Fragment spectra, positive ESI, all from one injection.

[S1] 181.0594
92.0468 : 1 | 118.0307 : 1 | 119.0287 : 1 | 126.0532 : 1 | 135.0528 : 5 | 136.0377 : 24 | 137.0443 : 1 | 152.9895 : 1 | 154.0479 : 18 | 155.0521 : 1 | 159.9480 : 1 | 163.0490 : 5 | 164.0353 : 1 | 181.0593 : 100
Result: Best ion formula, uncertain: C8H9N2O3+. This scan alone may not settle the call. tR 2.1 min.

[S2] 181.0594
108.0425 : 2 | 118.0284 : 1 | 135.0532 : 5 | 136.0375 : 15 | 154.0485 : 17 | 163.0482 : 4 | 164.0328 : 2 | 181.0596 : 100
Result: Best ion formula, uncertain: C8H9N2O3+. This scan alone may not settle the call. tR 2.1 min.

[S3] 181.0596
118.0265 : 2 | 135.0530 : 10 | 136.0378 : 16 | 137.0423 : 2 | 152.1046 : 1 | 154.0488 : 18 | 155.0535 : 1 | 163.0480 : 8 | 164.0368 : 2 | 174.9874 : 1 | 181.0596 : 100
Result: Ion formula C8H9N2O3+; adduct and structure open. This scan alone may not settle the call. tR 2.1 min.

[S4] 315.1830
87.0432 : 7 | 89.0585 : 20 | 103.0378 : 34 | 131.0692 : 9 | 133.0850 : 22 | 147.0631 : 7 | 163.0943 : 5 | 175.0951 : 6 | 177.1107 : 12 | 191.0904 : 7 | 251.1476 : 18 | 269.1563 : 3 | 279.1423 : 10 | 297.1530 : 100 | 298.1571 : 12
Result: Likely magnesium adduct ion: MgC15H31O3S+. tR 2.1 min.

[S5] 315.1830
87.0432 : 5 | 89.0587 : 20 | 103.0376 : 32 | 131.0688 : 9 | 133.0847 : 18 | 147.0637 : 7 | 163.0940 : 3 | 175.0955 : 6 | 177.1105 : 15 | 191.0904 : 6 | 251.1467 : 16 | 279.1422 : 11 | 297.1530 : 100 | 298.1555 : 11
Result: Likely magnesium adduct ion: MgC15H31O3S+. tR 2.1 min.

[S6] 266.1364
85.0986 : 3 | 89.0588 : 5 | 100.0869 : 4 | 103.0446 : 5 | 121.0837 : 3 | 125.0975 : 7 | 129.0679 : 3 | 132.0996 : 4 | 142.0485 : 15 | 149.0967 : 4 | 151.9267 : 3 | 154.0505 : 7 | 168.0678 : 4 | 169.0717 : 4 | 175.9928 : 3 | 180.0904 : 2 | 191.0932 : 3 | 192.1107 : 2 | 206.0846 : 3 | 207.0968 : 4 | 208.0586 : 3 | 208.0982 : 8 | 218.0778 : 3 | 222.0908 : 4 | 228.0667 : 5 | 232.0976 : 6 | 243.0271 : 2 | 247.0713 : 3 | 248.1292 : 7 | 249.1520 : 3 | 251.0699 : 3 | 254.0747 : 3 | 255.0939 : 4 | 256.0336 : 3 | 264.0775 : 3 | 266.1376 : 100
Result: By mass alone: 89.0588 C4H9O2+. tR 2.2 min.

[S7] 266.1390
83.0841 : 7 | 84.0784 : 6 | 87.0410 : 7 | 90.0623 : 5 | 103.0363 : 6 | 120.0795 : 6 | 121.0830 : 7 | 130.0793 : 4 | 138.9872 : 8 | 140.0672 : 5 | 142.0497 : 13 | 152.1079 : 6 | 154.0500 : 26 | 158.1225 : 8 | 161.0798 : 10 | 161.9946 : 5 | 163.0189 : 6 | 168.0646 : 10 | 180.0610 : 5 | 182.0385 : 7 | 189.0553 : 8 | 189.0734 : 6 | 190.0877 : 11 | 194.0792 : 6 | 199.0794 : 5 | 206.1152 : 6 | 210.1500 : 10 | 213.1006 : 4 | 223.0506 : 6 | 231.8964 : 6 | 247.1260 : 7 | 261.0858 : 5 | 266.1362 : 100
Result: Ion formula C14H20NO4+; adduct and structure open. This scan alone may not settle the call. tR 2.2 min.

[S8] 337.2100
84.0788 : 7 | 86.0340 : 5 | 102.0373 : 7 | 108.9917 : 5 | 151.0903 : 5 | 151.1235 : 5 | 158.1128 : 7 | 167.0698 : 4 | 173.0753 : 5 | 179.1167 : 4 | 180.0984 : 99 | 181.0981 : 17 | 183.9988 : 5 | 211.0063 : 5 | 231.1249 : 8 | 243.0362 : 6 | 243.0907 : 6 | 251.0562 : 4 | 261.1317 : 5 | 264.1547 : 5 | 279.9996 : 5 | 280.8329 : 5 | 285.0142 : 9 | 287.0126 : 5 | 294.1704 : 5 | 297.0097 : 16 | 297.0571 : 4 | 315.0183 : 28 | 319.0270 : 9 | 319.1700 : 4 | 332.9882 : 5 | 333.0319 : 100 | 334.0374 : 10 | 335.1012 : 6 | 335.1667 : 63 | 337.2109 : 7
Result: Ion formula C16H30N2NaO4+; adduct and structure open. This scan alone may not settle the call. Much of the strong signal is not assigned to this ion. tR 2.3 min.

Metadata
Sample origin: Homo sapiens
MS platform: maXis
Study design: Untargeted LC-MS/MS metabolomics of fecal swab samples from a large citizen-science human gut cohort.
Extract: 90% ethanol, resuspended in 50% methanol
Material: feces
Study: AmericanGut3K dataset
Keywords: Fecal
